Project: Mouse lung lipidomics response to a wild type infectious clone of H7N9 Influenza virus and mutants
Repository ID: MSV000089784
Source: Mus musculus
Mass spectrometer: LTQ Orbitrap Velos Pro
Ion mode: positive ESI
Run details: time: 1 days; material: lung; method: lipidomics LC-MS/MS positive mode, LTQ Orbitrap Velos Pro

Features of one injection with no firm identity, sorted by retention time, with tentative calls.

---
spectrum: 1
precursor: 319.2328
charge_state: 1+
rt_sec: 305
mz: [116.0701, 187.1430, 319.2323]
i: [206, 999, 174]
annotation: ["C5H10NO2+", "C9H19N2O2+", "precursor"]
ID: Ion C14H31N4O4+, likely [M+H]+ of C14H30N4O4; structure open.
Candidates for C14H30N4O4 [M+H]+, with the chance of each: COC(=O)NCCCNCCCCNCCCNC(=O)OC (in silico), p=0.20; something else, p=0.80

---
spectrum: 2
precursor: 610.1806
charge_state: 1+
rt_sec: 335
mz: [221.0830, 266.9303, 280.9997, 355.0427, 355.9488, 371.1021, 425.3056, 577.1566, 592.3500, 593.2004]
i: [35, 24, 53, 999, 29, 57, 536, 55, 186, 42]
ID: Likely siloxane background ion. A better scan would help confirm this.

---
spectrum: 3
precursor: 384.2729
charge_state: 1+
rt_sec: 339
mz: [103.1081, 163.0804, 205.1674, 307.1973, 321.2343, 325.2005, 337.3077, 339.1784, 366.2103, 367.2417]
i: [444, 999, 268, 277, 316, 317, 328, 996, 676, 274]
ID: Precursor loses C3H9N to 325.2005.

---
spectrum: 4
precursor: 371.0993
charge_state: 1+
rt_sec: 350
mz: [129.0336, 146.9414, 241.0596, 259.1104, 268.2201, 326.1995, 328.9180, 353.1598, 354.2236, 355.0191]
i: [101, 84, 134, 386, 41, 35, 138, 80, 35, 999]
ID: Likely siloxane background ion. A better scan would help confirm this.

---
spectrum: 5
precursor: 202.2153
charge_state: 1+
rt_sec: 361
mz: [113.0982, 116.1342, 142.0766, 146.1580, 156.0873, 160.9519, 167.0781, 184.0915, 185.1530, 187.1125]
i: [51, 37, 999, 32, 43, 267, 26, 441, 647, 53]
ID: Best ion formula, uncertain: C12H28NO+. Some main peaks are unassigned, so the spectrum may be mixed.

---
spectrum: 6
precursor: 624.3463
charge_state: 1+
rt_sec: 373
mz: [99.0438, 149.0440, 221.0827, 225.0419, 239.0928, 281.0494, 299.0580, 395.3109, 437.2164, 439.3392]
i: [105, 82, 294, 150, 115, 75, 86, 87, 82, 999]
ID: Likely siloxane background ion.

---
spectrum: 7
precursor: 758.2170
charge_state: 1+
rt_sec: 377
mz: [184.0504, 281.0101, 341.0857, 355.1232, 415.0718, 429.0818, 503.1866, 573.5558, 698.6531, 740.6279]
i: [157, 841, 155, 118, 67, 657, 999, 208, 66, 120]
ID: Likely siloxane background ion. A better scan would help confirm this.

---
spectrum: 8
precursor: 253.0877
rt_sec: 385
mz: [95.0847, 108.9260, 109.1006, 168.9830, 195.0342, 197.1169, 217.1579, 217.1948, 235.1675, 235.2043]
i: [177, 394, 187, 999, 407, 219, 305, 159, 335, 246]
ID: Fragments with one fitting formula: 109.1006 C8H13+, 95.0847 C7H11+.
